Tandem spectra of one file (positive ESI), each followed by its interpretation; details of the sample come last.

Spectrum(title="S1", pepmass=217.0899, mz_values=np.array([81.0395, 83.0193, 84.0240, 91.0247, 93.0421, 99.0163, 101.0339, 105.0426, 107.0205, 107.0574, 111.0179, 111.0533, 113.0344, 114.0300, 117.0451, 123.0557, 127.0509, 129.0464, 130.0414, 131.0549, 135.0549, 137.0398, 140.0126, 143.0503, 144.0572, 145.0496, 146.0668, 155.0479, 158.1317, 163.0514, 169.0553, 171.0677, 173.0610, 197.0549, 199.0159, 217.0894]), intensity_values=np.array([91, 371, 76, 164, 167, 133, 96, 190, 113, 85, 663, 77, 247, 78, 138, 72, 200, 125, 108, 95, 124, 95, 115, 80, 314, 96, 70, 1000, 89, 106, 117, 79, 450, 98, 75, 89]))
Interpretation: No formula scored well. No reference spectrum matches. tR 172 s.

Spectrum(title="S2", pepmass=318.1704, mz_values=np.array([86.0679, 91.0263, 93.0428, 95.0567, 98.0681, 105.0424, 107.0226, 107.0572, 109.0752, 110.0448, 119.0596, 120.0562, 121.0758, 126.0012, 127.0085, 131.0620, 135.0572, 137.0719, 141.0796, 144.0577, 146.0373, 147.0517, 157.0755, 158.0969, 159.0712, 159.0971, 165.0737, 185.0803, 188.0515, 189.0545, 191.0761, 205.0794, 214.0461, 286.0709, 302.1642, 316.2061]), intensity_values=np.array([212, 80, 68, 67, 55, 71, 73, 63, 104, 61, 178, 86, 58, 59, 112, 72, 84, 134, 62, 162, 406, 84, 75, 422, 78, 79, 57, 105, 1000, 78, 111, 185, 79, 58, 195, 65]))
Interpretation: Ion formula probably C18H24NO4+. This scan alone may not settle the call. Some main peaks are unassigned, so the spectrum may be mixed. tR 175 s.

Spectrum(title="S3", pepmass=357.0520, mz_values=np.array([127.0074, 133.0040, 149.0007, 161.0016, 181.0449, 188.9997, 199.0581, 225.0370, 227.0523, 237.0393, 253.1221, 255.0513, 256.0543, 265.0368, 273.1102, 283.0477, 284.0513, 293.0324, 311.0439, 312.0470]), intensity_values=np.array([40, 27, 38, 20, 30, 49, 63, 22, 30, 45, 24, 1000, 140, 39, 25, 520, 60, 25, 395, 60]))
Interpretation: Ranked ion formulas (unconfirmed): C15H12F3N2O3S+, score 0.09. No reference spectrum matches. tR 177 s.

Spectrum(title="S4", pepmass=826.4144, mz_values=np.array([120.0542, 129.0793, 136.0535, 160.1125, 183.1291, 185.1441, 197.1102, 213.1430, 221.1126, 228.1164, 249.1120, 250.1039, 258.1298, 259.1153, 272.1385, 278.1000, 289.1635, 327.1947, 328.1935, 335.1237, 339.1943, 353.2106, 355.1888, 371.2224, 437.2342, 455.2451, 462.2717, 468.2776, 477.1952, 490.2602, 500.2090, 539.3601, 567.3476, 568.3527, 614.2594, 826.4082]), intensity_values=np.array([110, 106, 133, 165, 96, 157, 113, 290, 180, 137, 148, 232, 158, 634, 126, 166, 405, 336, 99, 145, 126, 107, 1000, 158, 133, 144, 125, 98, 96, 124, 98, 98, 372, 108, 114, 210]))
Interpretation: Fragments with one fitting formula: 160.1125 C11H14N+. No formula scored well. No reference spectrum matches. tR 180 s.

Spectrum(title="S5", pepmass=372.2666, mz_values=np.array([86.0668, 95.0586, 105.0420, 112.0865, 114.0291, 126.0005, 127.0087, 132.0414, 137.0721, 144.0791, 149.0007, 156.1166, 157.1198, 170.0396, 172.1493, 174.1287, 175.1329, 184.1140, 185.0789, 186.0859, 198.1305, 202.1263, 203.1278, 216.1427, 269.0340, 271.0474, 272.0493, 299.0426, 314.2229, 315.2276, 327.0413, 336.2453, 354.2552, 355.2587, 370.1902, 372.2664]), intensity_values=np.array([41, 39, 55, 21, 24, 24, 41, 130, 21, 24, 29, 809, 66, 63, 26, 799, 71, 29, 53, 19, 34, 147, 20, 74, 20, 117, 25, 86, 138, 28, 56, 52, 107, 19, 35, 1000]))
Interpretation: Mass differences fit H2O to 354.2552. Fragments with one fitting formula: 174.1287 C12H16N+. No formula scored well. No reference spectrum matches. tR 188 s.

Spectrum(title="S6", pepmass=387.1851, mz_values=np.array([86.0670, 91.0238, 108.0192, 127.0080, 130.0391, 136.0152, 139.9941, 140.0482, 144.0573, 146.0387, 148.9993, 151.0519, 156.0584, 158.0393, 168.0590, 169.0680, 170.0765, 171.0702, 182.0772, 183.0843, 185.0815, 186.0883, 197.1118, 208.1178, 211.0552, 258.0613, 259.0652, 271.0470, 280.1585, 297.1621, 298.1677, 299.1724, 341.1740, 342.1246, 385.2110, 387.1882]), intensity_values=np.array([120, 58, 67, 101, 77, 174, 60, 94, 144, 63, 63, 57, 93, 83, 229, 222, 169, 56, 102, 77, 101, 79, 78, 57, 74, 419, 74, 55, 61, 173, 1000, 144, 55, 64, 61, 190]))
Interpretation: Fragments with one fitting formula: 130.0391 C7H4N3+, 108.0192 C4H2N3O+. No formula scored well. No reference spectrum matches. tR 191 s.

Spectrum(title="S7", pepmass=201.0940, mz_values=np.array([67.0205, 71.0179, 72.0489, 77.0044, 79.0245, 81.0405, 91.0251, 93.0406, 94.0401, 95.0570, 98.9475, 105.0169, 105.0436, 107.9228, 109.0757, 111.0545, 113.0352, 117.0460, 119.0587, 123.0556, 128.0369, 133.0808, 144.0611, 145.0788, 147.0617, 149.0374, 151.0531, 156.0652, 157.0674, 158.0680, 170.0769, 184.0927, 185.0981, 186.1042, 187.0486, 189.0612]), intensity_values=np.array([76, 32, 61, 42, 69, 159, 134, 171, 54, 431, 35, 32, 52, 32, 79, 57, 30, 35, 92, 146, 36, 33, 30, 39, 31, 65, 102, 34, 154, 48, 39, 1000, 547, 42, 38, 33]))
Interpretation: No formula scored well. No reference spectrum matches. tR 200 s.

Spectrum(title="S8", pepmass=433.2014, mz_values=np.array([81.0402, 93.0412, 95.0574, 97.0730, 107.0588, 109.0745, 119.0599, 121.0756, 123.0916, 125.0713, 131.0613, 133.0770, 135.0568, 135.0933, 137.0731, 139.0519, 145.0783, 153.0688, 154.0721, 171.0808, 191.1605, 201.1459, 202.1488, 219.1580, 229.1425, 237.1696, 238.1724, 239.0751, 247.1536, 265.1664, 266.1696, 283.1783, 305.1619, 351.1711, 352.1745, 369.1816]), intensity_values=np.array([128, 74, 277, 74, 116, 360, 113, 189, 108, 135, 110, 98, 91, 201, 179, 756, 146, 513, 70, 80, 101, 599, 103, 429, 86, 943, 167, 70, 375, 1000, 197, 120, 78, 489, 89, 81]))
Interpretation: Fragments with one fitting formula: 125.0713 C6H9N2O+, 123.0916 C7H11N2+, 121.0756 C7H9N2+, 119.0599 C7H7N2+. No formula scored well. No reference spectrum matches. tR 219 s.

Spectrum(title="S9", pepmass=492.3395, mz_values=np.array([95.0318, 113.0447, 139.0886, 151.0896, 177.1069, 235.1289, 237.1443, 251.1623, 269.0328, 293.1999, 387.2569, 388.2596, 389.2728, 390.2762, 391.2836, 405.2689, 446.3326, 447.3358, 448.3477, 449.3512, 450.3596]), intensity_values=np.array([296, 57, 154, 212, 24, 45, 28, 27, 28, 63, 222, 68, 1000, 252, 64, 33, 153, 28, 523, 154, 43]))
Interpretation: Mass differences fit CO2 to 448.3477, CH2O2 to 446.3326. No formula scored well. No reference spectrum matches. tR 221 s.

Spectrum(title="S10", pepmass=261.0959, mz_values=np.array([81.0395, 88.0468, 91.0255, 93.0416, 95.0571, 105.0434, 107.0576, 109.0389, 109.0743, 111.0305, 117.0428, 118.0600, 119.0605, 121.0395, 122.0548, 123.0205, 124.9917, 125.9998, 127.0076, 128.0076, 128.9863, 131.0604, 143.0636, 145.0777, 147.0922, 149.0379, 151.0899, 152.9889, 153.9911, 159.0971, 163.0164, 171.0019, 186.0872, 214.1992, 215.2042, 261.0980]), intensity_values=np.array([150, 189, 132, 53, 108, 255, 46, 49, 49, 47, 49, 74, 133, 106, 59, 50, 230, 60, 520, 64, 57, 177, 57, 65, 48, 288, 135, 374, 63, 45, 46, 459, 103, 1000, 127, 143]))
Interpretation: Fragments with one fitting formula: 131.0604 C8H7N2+, 119.0605 C7H7N2+. No formula scored well. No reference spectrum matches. tR 229 s.

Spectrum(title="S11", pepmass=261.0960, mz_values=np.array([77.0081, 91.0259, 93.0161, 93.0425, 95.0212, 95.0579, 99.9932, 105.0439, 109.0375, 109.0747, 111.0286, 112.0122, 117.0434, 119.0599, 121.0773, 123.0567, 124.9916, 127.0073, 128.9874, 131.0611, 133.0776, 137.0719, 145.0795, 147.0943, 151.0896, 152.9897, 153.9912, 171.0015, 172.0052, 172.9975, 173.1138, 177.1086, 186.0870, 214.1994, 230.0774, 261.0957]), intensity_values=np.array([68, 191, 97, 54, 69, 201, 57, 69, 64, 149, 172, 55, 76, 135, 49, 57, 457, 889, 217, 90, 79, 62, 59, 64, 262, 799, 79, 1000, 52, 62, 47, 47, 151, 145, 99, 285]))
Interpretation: Fragments with one fitting formula: 119.0599 C7H7N2+, 105.0439 C6H5N2+. No formula scored well. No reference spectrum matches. tR 230 s.

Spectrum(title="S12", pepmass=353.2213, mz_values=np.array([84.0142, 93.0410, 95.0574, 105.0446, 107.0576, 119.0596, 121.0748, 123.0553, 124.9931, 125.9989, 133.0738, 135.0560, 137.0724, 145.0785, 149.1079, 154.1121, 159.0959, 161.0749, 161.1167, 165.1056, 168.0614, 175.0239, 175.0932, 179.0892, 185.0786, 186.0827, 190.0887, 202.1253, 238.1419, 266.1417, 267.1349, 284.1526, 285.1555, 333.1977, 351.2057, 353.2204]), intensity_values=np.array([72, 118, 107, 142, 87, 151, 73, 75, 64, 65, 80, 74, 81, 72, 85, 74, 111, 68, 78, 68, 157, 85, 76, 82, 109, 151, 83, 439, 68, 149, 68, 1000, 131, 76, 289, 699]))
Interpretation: Ion formula probably C20H30N2NaO2+. This scan alone may not settle the call. tR 231 s.

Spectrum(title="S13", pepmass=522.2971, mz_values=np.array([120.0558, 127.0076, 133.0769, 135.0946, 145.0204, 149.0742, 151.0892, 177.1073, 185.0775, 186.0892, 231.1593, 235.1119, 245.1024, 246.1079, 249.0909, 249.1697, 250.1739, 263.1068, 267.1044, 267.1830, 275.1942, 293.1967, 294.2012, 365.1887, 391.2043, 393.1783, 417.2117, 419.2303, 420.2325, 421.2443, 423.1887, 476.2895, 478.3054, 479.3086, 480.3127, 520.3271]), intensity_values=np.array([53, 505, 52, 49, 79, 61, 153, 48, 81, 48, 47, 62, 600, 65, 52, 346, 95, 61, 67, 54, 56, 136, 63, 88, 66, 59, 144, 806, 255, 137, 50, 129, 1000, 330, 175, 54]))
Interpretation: Mass differences fit CO2 to 478.3054, CH2O2 to 476.2895. No formula scored well. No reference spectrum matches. tR 232 s.

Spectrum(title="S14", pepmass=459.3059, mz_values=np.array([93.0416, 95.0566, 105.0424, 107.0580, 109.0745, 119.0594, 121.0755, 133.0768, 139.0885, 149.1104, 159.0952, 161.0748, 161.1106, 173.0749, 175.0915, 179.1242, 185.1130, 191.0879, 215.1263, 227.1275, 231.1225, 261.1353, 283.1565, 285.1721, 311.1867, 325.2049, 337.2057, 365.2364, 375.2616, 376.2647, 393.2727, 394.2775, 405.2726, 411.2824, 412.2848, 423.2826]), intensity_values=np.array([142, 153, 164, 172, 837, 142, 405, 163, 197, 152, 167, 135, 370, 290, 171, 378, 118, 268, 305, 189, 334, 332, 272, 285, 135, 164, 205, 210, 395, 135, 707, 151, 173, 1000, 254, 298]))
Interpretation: Mass differences fit 2 H2O to 423.2826, 3 H2O to 405.2726. Fragments with one fitting formula: 121.0755 C7H9N2+. No formula scored well. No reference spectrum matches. tR 235 s.

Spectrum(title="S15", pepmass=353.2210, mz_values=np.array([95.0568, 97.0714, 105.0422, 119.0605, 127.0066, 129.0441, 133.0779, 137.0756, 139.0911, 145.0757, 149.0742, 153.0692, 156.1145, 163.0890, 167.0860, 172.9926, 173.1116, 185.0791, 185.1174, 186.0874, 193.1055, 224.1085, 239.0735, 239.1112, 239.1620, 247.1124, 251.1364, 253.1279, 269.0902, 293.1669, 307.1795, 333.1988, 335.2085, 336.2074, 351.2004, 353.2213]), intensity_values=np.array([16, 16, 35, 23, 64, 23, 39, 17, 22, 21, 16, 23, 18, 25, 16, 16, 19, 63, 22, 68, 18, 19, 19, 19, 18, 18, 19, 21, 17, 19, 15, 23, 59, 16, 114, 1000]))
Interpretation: Ion formula probably C20H30N2NaO2+. This scan alone may not settle the call. tR 239 s.

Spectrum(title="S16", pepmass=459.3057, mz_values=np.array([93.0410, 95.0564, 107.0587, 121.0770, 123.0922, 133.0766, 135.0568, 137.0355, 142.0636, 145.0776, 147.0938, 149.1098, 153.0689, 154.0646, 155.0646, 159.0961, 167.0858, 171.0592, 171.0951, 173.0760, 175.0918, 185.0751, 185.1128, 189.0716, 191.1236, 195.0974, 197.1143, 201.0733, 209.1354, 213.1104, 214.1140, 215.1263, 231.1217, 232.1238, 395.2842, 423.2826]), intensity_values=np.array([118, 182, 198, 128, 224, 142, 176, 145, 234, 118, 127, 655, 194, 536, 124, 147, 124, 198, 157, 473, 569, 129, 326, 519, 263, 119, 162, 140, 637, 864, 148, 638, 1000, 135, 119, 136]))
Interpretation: Mass differences fit 2 H2O to 423.2826. Fragments with one fitting formula: 123.0922 C7H11N2+. No formula scored well. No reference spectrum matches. tR 244 s.

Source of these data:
Species: Aureoboletus mirabilis
Instrument: impact HD
Setting: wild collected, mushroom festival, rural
Material: mushroom fruiting body tissue
Extract: methanol
Project: Mount Pisgah Mushrooms 2019 Samples
Accession: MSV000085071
